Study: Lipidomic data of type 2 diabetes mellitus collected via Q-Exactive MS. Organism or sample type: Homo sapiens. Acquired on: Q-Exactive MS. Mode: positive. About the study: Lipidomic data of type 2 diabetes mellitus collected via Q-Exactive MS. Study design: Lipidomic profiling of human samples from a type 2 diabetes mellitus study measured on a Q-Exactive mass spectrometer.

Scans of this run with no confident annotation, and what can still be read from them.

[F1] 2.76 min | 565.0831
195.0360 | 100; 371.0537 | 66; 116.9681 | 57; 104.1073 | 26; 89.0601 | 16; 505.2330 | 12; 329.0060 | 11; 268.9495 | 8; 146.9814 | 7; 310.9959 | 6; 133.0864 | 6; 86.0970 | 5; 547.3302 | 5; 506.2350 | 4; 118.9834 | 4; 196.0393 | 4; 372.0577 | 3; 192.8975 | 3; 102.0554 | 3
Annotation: By mass alone: 133.0864 C6H13O3+, 104.1073 C5H14NO+, 89.0601 C4H9O2+, 86.0970 C5H12N+. Often a marker: 104.1073 (choline), 89.0601 (polyethylene glycol unit); isomers are possible.

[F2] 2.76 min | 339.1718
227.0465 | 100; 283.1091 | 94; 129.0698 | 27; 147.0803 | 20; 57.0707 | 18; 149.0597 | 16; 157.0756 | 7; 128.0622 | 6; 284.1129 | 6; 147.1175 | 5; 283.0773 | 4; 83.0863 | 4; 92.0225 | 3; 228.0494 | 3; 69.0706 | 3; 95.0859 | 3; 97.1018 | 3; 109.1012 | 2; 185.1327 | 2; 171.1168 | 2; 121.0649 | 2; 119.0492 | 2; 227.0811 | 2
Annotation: Losses from the precursor: C4H8 to 283.1091. By mass alone: 147.1175 C11H15+, 129.0698 C10H9+.

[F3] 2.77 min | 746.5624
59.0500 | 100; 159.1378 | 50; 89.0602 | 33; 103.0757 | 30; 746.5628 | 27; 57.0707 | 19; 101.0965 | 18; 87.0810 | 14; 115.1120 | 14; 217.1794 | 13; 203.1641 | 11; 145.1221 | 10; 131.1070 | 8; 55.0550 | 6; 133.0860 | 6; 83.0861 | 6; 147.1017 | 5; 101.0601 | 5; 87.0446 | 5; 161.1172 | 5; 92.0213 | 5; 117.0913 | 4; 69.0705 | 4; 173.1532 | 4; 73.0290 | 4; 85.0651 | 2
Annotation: C37H80NO13+; most likely C37H76O13 as [M+NH4]+. No structure assigned. Likely class: Organooxygen compounds. Estimated probability 0.76.
Fragment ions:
- m/z 55.0550 C4H7+
- m/z 57.0707 C4H9+
- m/z 59.0500 C3H7O+
- m/z 69.0705 C5H9+
- m/z 83.0861 C6H11+
- m/z 87.0446 C4H7O2+
- m/z 87.0810 C5H11O+
- m/z 89.0602 C4H9O2+
- m/z 101.0601 C5H9O2+
- m/z 101.0965 C6H13O+
- m/z 103.0757 C5H11O2+
- m/z 115.1120 C7H15O+
- m/z 117.0913 C6H13O2+
- m/z 131.1070 C7H15O2+
- m/z 133.0860 C6H13O3+
- m/z 145.1221 C8H17O2+
- m/z 147.1017 C7H15O3+
- m/z 159.1378 C9H19O2+
- m/z 161.1172 C8H17O3+
- m/z 203.1641 C11H23O3+
- m/z 746.5628 C37H80NO13+ precursor

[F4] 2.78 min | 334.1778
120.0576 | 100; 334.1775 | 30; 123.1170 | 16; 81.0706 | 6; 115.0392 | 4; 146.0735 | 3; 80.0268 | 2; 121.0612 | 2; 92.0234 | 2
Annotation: C16H29ClNO4+; most likely C16H28ClNO4 as [M+H]+. No structure assigned. Estimated probability 0.77.
Possible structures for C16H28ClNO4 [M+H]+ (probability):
- 14% CC1(C)CC(OC(=O)CCCC(=O)O)CC(C)(C)N1CCCl (in silico)
- 86% none of these
Fragment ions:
- m/z 81.0706 C6H9+
- m/z 115.0392 C5H7O3+
- m/z 120.0576 C5H11ClN+
- m/z 123.1170 C9H15+
- m/z 334.1775 C16H29ClNO4+ precursor

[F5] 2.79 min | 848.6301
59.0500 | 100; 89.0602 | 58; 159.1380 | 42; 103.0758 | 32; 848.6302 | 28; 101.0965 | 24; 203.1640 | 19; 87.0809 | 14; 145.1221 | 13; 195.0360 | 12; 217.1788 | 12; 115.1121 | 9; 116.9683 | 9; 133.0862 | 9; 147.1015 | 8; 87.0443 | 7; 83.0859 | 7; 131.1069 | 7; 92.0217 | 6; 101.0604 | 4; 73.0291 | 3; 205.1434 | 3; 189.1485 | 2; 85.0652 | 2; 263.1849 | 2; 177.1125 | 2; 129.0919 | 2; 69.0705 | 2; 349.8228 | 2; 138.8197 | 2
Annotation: C42H90NO15+; most likely C42H86O15 as [M+NH4]+. No structure assigned. Likely class: Organooxygen compounds. Estimated probability 0.78.
Fragment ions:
- m/z 59.0500 C3H7O+
- m/z 83.0859 C6H11+
- m/z 87.0443 C4H7O2+
- m/z 87.0809 C5H11O+
- m/z 89.0602 C4H9O2+
- m/z 101.0965 C6H13O+
- m/z 103.0758 C5H11O2+
- m/z 115.1121 C7H15O+
- m/z 131.1069 C7H15O2+
- m/z 133.0862 C6H13O3+
- m/z 145.1221 C8H17O2+
- m/z 147.1015 C7H15O3+
- m/z 159.1380 C9H19O2+
- m/z 203.1640 C11H23O3+
- m/z 848.6302 C42H90NO15+ precursor

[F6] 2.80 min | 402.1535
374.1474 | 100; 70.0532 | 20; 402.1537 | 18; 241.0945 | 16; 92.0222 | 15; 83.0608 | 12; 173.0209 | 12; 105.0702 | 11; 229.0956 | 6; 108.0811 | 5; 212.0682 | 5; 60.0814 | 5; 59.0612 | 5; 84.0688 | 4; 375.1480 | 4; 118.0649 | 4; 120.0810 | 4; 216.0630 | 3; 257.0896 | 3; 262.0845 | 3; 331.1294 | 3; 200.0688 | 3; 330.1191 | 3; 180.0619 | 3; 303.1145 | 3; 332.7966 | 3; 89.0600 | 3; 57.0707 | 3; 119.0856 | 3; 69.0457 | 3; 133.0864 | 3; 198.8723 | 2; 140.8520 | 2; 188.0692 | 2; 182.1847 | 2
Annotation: Tentative formulas, best first: C15H25N5O6P+ 0.10. By mass alone: 108.0811 C7H10N+, 105.0702 C8H9+, 83.0608 C4H7N2+.

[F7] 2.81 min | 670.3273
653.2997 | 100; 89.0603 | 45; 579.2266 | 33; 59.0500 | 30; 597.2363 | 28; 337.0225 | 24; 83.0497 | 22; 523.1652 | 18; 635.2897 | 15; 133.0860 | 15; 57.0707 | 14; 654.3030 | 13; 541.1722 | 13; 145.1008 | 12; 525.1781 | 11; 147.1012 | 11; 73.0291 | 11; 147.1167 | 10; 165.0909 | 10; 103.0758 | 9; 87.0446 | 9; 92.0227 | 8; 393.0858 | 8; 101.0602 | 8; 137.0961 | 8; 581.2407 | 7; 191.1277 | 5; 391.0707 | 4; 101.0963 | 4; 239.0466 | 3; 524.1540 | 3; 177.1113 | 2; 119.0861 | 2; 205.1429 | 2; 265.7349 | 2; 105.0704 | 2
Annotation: Tentative formulas, best first: C27H53NNaO16+ 0.98. If right, neutral C27H53NO16, [M+Na]+. Assuming C27H53NNaO16+: peaks explained: 653.2997 C27H50NaO16+, 597.2363 C23H42NaO16+, 391.0707 C9H20NaO15+, 191.1277 C9H19O4+, 165.0909 C10H13O2+, 147.1167 C11H15+, 147.1012 C7H15O3+, 145.1008 C11H13+, 137.0961 C9H13O+, 133.0860 C6H13O3+, 103.0758 C5H11O2+, 101.0602 C5H9O2+, 89.0603 C4H9O2+, 87.0446 C4H7O2+, 83.0497 C5H7O+, 73.0291 C3H5O2+, 59.0500 C3H7O+, 57.0707 C4H9+.

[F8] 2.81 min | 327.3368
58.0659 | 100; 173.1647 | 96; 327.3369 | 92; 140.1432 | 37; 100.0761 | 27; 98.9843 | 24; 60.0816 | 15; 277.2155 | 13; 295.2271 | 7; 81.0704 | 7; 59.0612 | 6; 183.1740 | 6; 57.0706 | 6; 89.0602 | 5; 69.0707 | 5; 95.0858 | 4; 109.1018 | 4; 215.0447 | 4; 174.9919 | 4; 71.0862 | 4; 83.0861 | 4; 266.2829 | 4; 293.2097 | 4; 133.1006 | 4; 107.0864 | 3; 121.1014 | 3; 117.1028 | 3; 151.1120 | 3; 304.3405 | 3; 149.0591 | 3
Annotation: Best ion formula, uncertain: C20H43N2O+. This spectrum alone may not be enough to confirm it. Estimated probability 0.56.
Possible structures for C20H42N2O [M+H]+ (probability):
- 25% N-[3-(methylamino)propyl]hexadecanamide, CCCCCCCCCCCCCCCC(=O)NCCCNC
- 75% none of these
Fragment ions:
- m/z 57.0706 C4H9+
- m/z 58.0659 C3H8N+
- m/z 59.0612 C2H7N2+
- m/z 60.0816 C3H10N+
- m/z 69.0707 C5H9+
- m/z 71.0862 C5H11+
- m/z 81.0704 C6H9+
- m/z 95.0858 C7H11+
- m/z 100.0761 C5H10NO+
- m/z 109.1018 C8H13+
- m/z 140.1432 C9H18N+
- m/z 173.1647 C9H21N2O+
- m/z 183.1740 C12H23O+
- m/z 327.3369 C20H43N2O+ precursor
